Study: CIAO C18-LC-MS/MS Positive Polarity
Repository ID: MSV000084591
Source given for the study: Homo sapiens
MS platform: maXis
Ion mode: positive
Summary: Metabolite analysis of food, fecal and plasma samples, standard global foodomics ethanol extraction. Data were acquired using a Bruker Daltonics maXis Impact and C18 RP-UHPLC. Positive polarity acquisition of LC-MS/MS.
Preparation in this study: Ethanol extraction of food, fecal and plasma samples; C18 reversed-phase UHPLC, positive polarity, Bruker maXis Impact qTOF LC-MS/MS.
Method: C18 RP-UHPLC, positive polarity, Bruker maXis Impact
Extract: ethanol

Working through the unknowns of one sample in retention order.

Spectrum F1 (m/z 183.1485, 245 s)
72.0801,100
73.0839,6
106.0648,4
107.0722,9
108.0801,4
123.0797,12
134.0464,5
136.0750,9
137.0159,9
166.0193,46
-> Ion formula probably C10H19N2O+. This spectrum alone may not be enough to confirm it.
Fragment ions: 72.0801 C4H10N+

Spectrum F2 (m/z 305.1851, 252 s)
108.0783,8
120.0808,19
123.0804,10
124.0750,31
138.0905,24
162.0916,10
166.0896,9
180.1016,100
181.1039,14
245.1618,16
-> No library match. Tentative formulas, best first: C17H25N2O3+ 0.39. Neutral losses: C2H4O2 to 245.1618. Fragments with one fitting formula: 138.0905 C8H12NO+, 124.0750 C7H10NO+.

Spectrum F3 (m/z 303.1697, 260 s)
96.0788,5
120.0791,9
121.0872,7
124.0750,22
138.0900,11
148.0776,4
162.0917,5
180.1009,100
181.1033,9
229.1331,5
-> Ion formula probably C17H23N2O3+.
Fragment ions: 120.0791 C8H10N+; 124.0750 C7H10NO+; 138.0900 C8H12NO+; 180.1009 C10H14NO2+; 229.1331 C14H17N2O+ loss of C3H6O2

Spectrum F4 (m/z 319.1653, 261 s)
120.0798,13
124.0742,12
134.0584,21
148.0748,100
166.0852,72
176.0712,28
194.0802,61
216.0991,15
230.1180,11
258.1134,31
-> C17H23N2O4+; most likely C17H22N2O4 as [M+H]+. No structure assigned.
Fragment ions: 120.0798 C8H10N+; 124.0742 C7H10NO+; 134.0584 C8H8NO+; 148.0748 C9H10NO+; 166.0852 C9H12NO2+; 194.0802 C10H12NO3+

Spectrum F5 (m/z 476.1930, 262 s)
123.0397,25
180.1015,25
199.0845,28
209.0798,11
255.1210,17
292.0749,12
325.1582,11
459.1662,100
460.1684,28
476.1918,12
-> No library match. No formula scored well.

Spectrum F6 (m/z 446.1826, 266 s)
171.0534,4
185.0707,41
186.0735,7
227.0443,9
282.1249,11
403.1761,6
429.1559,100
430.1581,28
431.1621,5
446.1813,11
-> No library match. No formula scored well.

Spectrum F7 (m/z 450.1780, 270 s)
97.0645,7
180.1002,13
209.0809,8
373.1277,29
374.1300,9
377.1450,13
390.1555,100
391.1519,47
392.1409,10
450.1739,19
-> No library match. No formula scored well. Neutral losses: C2H4O2 to 390.1555. Fragments with one fitting formula: 97.0645 C6H9O+.

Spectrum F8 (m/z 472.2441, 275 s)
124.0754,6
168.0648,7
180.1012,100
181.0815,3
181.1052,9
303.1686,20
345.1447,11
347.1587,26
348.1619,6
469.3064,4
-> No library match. Tentative formulas, best first: C25H34N3O6+ 0.39. Fragments with one fitting formula: 168.0648 C8H10NO3+, 124.0754 C7H10NO+.

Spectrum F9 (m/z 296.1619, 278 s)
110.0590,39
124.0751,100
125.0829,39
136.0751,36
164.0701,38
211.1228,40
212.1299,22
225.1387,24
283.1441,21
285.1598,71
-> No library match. No formula scored well. Fragments with one fitting formula: 136.0751 C8H10NO+, 124.0751 C7H10NO+.

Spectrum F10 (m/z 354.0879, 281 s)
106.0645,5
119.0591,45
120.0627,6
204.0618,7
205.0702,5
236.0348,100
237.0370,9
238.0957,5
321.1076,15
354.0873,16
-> The ion is C16H15F3N3OS+.

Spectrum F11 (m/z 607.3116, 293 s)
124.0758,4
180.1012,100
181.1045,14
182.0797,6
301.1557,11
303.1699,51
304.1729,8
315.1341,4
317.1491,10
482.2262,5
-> C33H43N4O7+; most likely C33H42N4O7 as [M+H]+. No structure assigned. Class: Tetrapyrroles and derivatives.
Fragment ions: 124.0758 C7H10NO+; 180.1012 C10H14NO2+; 182.0797 C9H12NO3+; 303.1699 C20H21N3+•; 482.2262 C26H32N3O6+

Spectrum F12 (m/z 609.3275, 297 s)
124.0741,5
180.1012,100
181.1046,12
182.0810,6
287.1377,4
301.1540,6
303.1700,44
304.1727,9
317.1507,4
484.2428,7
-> C33H45N4O7+; most likely C33H44N4O7 as [M+H]+. No structure assigned. Class: Tetrapyrroles and derivatives.
Possible structures for C33H44N4O7 [M+H]+ (probability): 0.30 CCC1=C(C)C(Cc2[nH]c(Cc3[nH]c(CC4NC(=O)C(C)=C4CCO)c(C)c3CCC(=O)O)c(CCC(=O)O)c2C)NC1=O; 0.04 CC=C1C(=O)NC(Cc2[nH]c(Cc3[nH]c(=CC4NC(=O)C(C)C4CC)c(=CO)c3CCC(=O)O)c(CCC(=O)O)c2C)C1C; 0.04 CCC1C(=O)NC(Cc2[nH]c(Cc3[nH]c(C=C4NC(=O)C(C)C4CC)c(C)c3CCC(=O)O)c(CCC(=O)O)c2C)C1=CO; 0.62 something else
Fragment ions: 124.0741 C7H10NO+; 180.1012 C10H14NO2+; 182.0810 C9H12NO3+; 287.1377 C16H19N2O3+; 301.1540 C17H21N2O3+; 303.1700 C20H21N3+•

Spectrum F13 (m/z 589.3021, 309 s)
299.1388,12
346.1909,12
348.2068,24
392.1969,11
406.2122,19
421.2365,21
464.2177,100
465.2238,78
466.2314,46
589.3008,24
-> C33H41N4O6+; most likely C33H40N4O6 as [M+H]+. No structure assigned.
Possible structures for C33H40N4O6 [M+H]+ (probability): 0.13 CC=C1C(=CC2=NC(=Cc3[nH]c(CC4NC(=O)C(CC)=C4C)c(C)c3CCC(=O)O)C(CCC(=O)O)=C2C)NC(=O)C1C (in silico); 0.87 something else
Fragment ions: 299.1388 C20H17N3+•; 346.1909 C24H26O2+•; 348.2068 C24H28O2+•; 464.2177 C31H30NO3+; 465.2238 C28H33O6+; 466.2314 C26H32N3O5+; 589.3008 C33H41N4O6+ (precursor)

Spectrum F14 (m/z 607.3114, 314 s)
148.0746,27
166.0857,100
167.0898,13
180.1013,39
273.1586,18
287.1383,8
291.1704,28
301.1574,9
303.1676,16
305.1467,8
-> Ion formula probably C33H43N4O7+. Class: Tetrapyrroles and derivatives.
Fragment ions: 148.0746 C9H10NO+; 166.0857 C9H12NO2+; 180.1013 C10H14NO2+; 273.1586 C16H21N2O2+; 287.1383 C16H19N2O3+; 291.1704 C19H21N3+•; 301.1574 C22H21O+; 303.1676 C17H23N2O3+; 305.1467 C16H21N2O4+

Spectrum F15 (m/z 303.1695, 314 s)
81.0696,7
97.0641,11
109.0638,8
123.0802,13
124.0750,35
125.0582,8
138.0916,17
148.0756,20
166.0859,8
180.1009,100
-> Ion formula probably C17H23N2O3+.
Fragment ions: 81.0696 C6H9+; 97.0641 C6H9O+; 109.0638 C7H9O+; 124.0750 C7H10NO+; 125.0582 C7H9O2+; 148.0756 C9H10NO+; 166.0859 C9H12NO2+; 180.1009 C10H14NO2+

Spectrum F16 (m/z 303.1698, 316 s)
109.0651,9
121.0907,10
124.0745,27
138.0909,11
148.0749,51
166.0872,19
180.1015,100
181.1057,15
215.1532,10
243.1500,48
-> Tentatively CCC1=C(C)C(=O)NC1=Cc1[nH]c(C)c(CCC(=O)O)c1C or a related isomer (C17H22N2O3, [M+H]+). This scan alone may not settle the call.
Possible structures for C17H22N2O3 [M+H]+ (probability): 0.18 CCC1=C(C)C(=O)NC1=Cc1[nH]c(C)c(CCC(=O)O)c1C; 0.04 CCC1=C(CC)C(=Cc2[nH]cc(CCC(=O)O)c2C)NC1=O; 0.03 CCC1=C(C)C(=O)NC1=Cc1cc(C)c(CCCC(=O)O)[nH]1; 0.75 something else
Fragment ions: 124.0745 C7H10NO+; 138.0909 C8H12NO+; 148.0749 C9H10NO+; 180.1015 C10H14NO2+; 215.1532 C14H19N2+ loss of C3H4O3

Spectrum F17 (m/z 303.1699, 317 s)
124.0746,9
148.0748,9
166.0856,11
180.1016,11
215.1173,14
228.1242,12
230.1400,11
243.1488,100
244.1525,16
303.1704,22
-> The ion is C17H23N2O3+.

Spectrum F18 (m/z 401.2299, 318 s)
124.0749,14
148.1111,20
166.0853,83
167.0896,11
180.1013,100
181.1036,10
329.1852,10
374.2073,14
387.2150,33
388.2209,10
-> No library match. No formula scored well. Fragments with one fitting formula: 148.1111 C10H14N+, 124.0749 C7H10NO+.

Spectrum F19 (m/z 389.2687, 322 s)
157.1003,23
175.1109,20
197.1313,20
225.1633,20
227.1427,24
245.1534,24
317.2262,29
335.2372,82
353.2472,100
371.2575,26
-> The ion is C24H37O4+. This scan alone may not settle the call.

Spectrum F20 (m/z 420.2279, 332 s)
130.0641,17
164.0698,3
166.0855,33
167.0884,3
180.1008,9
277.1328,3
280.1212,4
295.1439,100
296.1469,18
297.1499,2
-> Ion formula probably C25H30N3O3+.

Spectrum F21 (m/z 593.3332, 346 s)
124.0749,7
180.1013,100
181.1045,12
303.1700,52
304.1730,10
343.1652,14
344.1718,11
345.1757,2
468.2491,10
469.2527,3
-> Tentatively Urobilinogen, CCC1=C(C)C(Cc2[nH]c(Cc3[nH]c(CC4NC(=O)C(C)=C4CC)c(C)c3CCC(=O)O)c(CCC(=O)O)c2C)NC1=O (C33H44N4O6, [M+H]+). Class: Tetrapyrroles and derivatives.
Possible structures for C33H44N4O6 [M+H]+ (probability): 0.69 Urobilinogen, CCC1=C(C)C(Cc2[nH]c(Cc3[nH]c(CC4NC(=O)C(C)=C4CC)c(C)c3CCC(=O)O)c(CCC(=O)O)c2C)NC1=O; 0.06 CCC1=C(C)C(Cc2[nH]c(Cc3[nH]c(CC4NC(=O)C(CC)=C4C)c(C)c3CCC(=O)O)c(CCC(=O)O)c2C)NC1=O; 0.25 something else
Fragment ions: 124.0749 C7H10NO+; 180.1013 C10H14NO2+; 303.1700 C20H21N3+•; 343.1652 C22H21N3O+•; 344.1718 C19H24N2O4+•; 468.2491 C31H34NO3+

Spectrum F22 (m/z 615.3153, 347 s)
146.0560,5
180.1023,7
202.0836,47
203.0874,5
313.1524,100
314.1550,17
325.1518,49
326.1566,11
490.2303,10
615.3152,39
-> Tentatively Urobilinogen, CCC1=C(C)C(Cc2[nH]c(Cc3[nH]c(CC4NC(=O)C(C)=C4CC)c(C)c3CCC(=O)O)c(CCC(=O)O)c2C)NC1=O (C33H44N4O6, [M+Na]+). Class: Tetrapyrroles and derivatives.
Possible structures for C33H44N4O6 [M+Na]+ (probability): 0.56 Urobilinogen, CCC1=C(C)C(Cc2[nH]c(Cc3[nH]c(CC4NC(=O)C(C)=C4CC)c(C)c3CCC(=O)O)c(CCC(=O)O)c2C)NC1=O; 0.16 CCC1=C(C)C(Cc2[nH]c(Cc3[nH]c(CC4NC(=O)C(CC)=C4C)c(C)c3CCC(=O)O)c(CCC(=O)O)c2C)NC1=O; 0.28 something else
Fragment ions: 202.0836 C10H10N4O+•; 313.1524 C18H21N2O3+; 325.1518 C19H21N2O3+; 615.3152 C33H44N4NaO6+ (precursor)

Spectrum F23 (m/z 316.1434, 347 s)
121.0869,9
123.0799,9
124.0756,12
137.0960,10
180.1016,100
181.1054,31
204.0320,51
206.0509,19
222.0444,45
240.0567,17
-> Likely calcium adduct ion: CaC13H26NO5+.

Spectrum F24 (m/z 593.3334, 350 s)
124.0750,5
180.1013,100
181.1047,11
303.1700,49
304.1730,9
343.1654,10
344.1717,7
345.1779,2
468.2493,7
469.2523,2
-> Tentatively Urobilinogen, CCC1=C(C)C(Cc2[nH]c(Cc3[nH]c(CC4NC(=O)C(C)=C4CC)c(C)c3CCC(=O)O)c(CCC(=O)O)c2C)NC1=O (C33H44N4O6, [M+H]+). Class: Tetrapyrroles and derivatives.
Possible structures for C33H44N4O6 [M+H]+ (probability): 0.65 Urobilinogen, CCC1=C(C)C(Cc2[nH]c(Cc3[nH]c(CC4NC(=O)C(C)=C4CC)c(C)c3CCC(=O)O)c(CCC(=O)O)c2C)NC1=O; 0.06 CCC1=C(C)C(Cc2[nH]c(Cc3[nH]c(CC4NC(=O)C(CC)=C4C)c(C)c3CCC(=O)O)c(CCC(=O)O)c2C)NC1=O; 0.29 something else
Fragment ions: 124.0750 C7H10NO+; 180.1013 C10H14NO2+; 303.1700 C20H21N3+•; 468.2493 C31H34NO3+

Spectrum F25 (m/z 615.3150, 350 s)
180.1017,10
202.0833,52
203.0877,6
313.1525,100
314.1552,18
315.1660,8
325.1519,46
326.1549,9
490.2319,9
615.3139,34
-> Tentatively Urobilinogen, CCC1=C(C)C(Cc2[nH]c(Cc3[nH]c(CC4NC(=O)C(C)=C4CC)c(C)c3CCC(=O)O)c(CCC(=O)O)c2C)NC1=O (C33H44N4O6, [M+Na]+).
Possible structures for C33H44N4O6 [M+Na]+ (probability): 0.57 Urobilinogen, CCC1=C(C)C(Cc2[nH]c(Cc3[nH]c(CC4NC(=O)C(C)=C4CC)c(C)c3CCC(=O)O)c(CCC(=O)O)c2C)NC1=O; 0.16 CCC1=C(C)C(Cc2[nH]c(Cc3[nH]c(CC4NC(=O)C(CC)=C4C)c(C)c3CCC(=O)O)c(CCC(=O)O)c2C)NC1=O; 0.27 something else
Fragment ions: 180.1017 C10H14NO2+; 202.0833 C10H13NNaO2+; 313.1525 C18H21N2O3+; 315.1660 C16H24N2NaO3+; 325.1519 C19H21N2O3+; 615.3139 C33H44N4NaO6+ (precursor)

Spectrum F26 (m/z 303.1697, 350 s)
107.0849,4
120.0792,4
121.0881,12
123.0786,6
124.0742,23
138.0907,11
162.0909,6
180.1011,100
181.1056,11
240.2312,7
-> Ion formula probably C17H23N2O3+.
Fragment ions: 107.0849 C8H11+; 121.0881 C8H11N+•; 124.0742 C7H10NO+; 138.0907 C8H12NO+; 162.0909 C10H12NO+; 180.1011 C10H14NO2+

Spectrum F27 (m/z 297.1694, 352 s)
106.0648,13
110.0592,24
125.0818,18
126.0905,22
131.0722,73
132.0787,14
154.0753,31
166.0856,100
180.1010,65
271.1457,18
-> Ion formula probably C16H25O5+. This spectrum alone may not be enough to confirm it. Much of the strong signal is not assigned to this ion.

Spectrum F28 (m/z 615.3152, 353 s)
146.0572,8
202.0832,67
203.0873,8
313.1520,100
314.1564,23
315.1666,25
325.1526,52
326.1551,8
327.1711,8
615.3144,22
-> Tentatively Urobilinogen, CCC1=C(C)C(Cc2[nH]c(Cc3[nH]c(CC4NC(=O)C(C)=C4CC)c(C)c3CCC(=O)O)c(CCC(=O)O)c2C)NC1=O (C33H44N4O6, [M+Na]+).
Possible structures for C33H44N4O6 [M+Na]+ (probability): 0.55 Urobilinogen, CCC1=C(C)C(Cc2[nH]c(Cc3[nH]c(CC4NC(=O)C(C)=C4CC)c(C)c3CCC(=O)O)c(CCC(=O)O)c2C)NC1=O; 0.16 CCC1=C(C)C(Cc2[nH]c(Cc3[nH]c(CC4NC(=O)C(CC)=C4C)c(C)c3CCC(=O)O)c(CCC(=O)O)c2C)NC1=O; 0.29 something else
Fragment ions: 146.0572 C7H9NNaO+; 202.0832 C10H13NNaO2+; 313.1520 C18H21N2O3+; 315.1666 C16H24N2NaO3+; 325.1526 C19H21N2O3+; 615.3144 C33H44N4NaO6+ (precursor)

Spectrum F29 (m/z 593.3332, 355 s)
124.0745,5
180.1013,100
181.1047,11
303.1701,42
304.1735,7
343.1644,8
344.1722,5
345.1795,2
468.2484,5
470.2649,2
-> Tentatively Urobilinogen, CCC1=C(C)C(Cc2[nH]c(Cc3[nH]c(CC4NC(=O)C(C)=C4CC)c(C)c3CCC(=O)O)c(CCC(=O)O)c2C)NC1=O (C33H44N4O6, [M+H]+). Class: Tetrapyrroles and derivatives.
Possible structures for C33H44N4O6 [M+H]+ (probability): 0.65 Urobilinogen, CCC1=C(C)C(Cc2[nH]c(Cc3[nH]c(CC4NC(=O)C(C)=C4CC)c(C)c3CCC(=O)O)c(CCC(=O)O)c2C)NC1=O; 0.06 CCC1=C(C)C(Cc2[nH]c(Cc3[nH]c(CC4NC(=O)C(CC)=C4C)c(C)c3CCC(=O)O)c(CCC(=O)O)c2C)NC1=O; 0.29 something else
Fragment ions: 124.0745 C7H10NO+; 180.1013 C10H14NO2+; 303.1701 C20H21N3+•; 343.1644 C19H23N2O4+; 344.1722 C22H22N3O+

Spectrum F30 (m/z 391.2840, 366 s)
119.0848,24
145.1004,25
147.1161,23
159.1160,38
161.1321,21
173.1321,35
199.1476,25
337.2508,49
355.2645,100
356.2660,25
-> C24H39O4+; most likely C24H38O4 as [M+H]+. No structure assigned. Class: Steroids and steroid derivatives.
Possible structures for C24H38O4 [M+H]+ (probability): 0.06 3beta,6beta-Dihydroxychol-4-en-24-oic Acid, CC(CCC(=O)O)C1CCC2C3CC(O)C4=CC(O)CCC4(C)C3CCC12C; 0.06 3beta,7beta-Dihydroxychol-5-en-24-oic Acid, CC(CCC(=O)O)C1CCC2C3C(O)C=C4CC(O)CCC4(C)C3CCC12C; 0.88 something else
Fragment ions: 119.0848 C9H11+; 145.1004 C11H13+; 147.1161 C11H15+; 159.1160 C12H15+; 161.1321 C12H17+; 173.1321 C13H17+; 199.1476 C15H19+; 337.2508 C24H33O+ loss of 3 H2O

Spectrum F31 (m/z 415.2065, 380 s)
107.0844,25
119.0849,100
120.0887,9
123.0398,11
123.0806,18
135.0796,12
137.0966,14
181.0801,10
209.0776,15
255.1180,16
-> C22H32NaO6+; most likely C22H32O6 as [M+Na]+. No structure assigned. This scan alone may not settle the call.
Possible structures for C22H32O6 [M+Na]+ (probability): 0.14 CC(=O)OC1(C)C(OC(=O)C2(C)OC2C)CCC2(C)CC(=O)C(=C(C)C)CC21; 0.86 something else
Fragment ions: 107.0844 C8H11+; 119.0849 C9H11+; 135.0796 C9H11O+

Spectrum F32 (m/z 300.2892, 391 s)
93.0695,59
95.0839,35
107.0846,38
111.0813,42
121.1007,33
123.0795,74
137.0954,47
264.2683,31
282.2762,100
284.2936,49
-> The ion is C18H38NO2+.

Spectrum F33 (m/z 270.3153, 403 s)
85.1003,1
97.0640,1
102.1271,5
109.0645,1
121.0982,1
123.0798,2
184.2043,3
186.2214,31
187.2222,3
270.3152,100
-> The ion is C18H40N+. This scan alone may not settle the call.
Fragment ions: 102.1271 C6H16N+; 184.2043 C12H26N+ loss of C6H14; 186.2214 C12H28N+ loss of C6H12; 270.3152 C18H40N+ (precursor)

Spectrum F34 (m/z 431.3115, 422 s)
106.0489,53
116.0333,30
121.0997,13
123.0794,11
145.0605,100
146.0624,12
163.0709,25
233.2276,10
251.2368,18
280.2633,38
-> Tentatively N-3-hydroxy-13-methyl-hexadecanoyl glycyl-serine, CC(C)CCCCCCCCCCCC(O)CC(=O)NCC(=O)NC(CO)C(=O)O or a related isomer (C22H42N2O6, [M+H]+). Class: Carboxylic acids and derivatives.
Possible structures for C22H42N2O6 [M+H]+ (probability): 0.62 N-3-hydroxy-13-methyl-hexadecanoyl glycyl-serine, CC(C)CCCCCCCCCCCC(O)CC(=O)NCC(=O)NC(CO)C(=O)O; 0.04 CCCCCCCCCCCCCCC(O)CC(=O)NCC(=O)NC(CO)C(=O)O (in silico); 0.34 something else
Fragment ions: 106.0489 C3H8NO3+; 116.0333 C4H6NO3+; 121.0997 C9H13+; 145.0605 C5H9N2O3+; 163.0709 C5H11N2O4+
